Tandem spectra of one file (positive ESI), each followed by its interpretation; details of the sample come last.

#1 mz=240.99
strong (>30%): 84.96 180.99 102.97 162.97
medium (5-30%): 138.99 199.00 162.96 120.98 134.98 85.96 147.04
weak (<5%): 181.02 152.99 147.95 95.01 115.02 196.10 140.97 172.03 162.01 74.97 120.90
Likely inorganic or metal-containing ion. Estimated probability 0.80. Observed at 1.9 min.

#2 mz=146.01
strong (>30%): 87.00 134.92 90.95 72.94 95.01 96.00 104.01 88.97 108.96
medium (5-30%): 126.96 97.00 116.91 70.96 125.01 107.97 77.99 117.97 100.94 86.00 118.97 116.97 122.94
Likely inorganic or metal-containing ion. A better scan would help confirm this. Estimated probability 0.73. Observed at 2.1 min.

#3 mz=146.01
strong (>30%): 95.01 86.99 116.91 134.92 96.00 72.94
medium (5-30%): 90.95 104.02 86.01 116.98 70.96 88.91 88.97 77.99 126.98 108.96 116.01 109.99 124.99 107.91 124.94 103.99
Likely inorganic or metal-containing ion. A better scan would help confirm this. Estimated probability 0.73. Observed at 2.1 min.

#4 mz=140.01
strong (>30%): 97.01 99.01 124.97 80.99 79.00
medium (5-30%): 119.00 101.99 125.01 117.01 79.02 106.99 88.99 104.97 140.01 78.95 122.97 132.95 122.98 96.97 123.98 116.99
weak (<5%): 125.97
Likely metal adduct ion. Estimated probability 0.61. Observed at 2.1 min.

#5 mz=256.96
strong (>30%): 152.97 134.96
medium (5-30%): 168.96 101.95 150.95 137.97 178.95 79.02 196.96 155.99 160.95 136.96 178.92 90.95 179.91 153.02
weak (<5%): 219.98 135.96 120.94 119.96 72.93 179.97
Likely inorganic or metal-containing ion. A better scan would help confirm this. Estimated probability 0.70. Observed at 2.5 min.

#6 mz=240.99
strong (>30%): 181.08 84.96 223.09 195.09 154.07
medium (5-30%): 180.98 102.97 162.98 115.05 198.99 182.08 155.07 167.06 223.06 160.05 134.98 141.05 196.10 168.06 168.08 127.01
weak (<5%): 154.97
Likely inorganic or metal-containing ion. A better scan would help confirm this. Estimated probability 0.71. Observed at 2.6 min.

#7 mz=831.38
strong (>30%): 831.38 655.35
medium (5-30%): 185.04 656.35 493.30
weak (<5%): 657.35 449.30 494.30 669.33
[M+Na]+ of C41H60O16; a weak lead is C=C1CCC2(C(=O)OC3OC(CO)C(O)C(O)C3O)CCC3(C)C(=CCC4C5(C)CC(O)C(OC6OC(C(=O)O)C(O)C(O)C6O)C(C)(C=O)C5CCC43C)C2C1 or something close to it. Observed at 2.7 min.

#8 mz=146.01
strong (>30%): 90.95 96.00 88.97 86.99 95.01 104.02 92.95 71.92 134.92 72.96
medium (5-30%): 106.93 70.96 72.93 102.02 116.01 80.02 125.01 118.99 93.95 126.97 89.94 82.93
Likely inorganic or metal-containing ion. A better scan would help confirm this. Estimated probability 0.71. Observed at 2.8 min.

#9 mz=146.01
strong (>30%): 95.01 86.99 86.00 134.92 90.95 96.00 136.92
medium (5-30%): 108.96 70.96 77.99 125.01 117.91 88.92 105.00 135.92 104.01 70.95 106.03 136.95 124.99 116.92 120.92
Likely inorganic or metal-containing ion. A better scan would help confirm this. Estimated probability 0.71. Observed at 2.8 min.

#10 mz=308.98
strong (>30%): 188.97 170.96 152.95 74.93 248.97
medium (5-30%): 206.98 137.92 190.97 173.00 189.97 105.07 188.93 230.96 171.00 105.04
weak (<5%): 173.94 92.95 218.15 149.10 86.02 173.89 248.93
Likely inorganic or metal-containing ion. Estimated probability 0.80. Observed at 2.8 min.

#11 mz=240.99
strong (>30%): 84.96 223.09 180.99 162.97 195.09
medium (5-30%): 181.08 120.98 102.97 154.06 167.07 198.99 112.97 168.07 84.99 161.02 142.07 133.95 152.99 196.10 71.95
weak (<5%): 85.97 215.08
Likely inorganic or metal-containing ion. A better scan would help confirm this. Estimated probability 0.72. Observed at 2.9 min.

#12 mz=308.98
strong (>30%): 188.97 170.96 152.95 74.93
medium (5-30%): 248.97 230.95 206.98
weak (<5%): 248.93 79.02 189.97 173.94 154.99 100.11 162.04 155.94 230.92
Likely inorganic or metal-containing ion. Estimated probability 0.80. Observed at 2.9 min.

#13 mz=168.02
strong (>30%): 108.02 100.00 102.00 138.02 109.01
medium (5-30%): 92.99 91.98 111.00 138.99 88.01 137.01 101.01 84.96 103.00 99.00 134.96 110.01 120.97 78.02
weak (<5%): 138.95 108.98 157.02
Reads as magnesium adduct ion (MgC5H8N2OS+). Estimated probability 0.67. Observed at 3.0 min.

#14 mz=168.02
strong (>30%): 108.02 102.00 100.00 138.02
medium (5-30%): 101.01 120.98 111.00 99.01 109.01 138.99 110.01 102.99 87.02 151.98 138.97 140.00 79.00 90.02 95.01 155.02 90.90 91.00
Reads as magnesium adduct ion (MgC5H8N2OS+). Estimated probability 0.67. Observed at 3.0 min.

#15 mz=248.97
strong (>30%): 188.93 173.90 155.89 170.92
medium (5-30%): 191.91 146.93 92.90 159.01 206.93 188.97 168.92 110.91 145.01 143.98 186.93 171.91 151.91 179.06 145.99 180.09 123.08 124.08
Likely inorganic or metal-containing ion. A better scan would help confirm this. Estimated probability 0.69. Observed at 3.0 min.

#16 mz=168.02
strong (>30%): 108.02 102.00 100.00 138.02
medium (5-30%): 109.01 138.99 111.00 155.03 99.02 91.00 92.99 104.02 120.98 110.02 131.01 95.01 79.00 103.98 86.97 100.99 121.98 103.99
Reads as magnesium adduct ion (MgC5H8N2OS+). Estimated probability 0.67. Observed at 3.0 min.

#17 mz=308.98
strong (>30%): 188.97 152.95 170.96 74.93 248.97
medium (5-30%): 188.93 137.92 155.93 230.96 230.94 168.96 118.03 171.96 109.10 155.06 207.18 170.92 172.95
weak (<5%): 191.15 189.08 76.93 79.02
Likely inorganic or metal-containing ion. Estimated probability 0.80. Observed at 3.1 min.

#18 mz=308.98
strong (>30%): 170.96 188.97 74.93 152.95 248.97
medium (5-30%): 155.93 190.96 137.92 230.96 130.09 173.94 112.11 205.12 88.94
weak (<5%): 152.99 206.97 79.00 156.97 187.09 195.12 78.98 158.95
Likely inorganic or metal-containing ion. Estimated probability 0.80. Observed at 3.1 min.

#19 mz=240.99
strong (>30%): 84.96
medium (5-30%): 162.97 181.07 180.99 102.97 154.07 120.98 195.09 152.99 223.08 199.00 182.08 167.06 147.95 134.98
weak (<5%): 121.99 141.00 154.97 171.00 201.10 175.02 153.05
Likely inorganic or metal-containing ion. Estimated probability 0.80. Observed at 3.2 min.

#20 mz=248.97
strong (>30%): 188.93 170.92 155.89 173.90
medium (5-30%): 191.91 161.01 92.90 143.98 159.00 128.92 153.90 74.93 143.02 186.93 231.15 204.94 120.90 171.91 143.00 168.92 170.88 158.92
Likely inorganic or metal-containing ion. A better scan would help confirm this. Estimated probability 0.73. Observed at 3.2 min.

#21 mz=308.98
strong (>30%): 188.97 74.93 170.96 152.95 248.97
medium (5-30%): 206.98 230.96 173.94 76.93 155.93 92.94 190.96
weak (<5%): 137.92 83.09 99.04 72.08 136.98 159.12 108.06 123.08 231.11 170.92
Likely inorganic or metal-containing ion. Estimated probability 0.80. Observed at 3.3 min.

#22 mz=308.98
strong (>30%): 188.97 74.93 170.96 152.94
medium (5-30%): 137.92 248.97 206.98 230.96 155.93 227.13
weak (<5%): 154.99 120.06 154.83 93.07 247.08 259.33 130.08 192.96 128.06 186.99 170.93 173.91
Likely inorganic or metal-containing ion. Estimated probability 0.80. Observed at 3.4 min.

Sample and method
Acquired on: Maxis II HD Bruker q-TOF
Run details: run type: standard
Project: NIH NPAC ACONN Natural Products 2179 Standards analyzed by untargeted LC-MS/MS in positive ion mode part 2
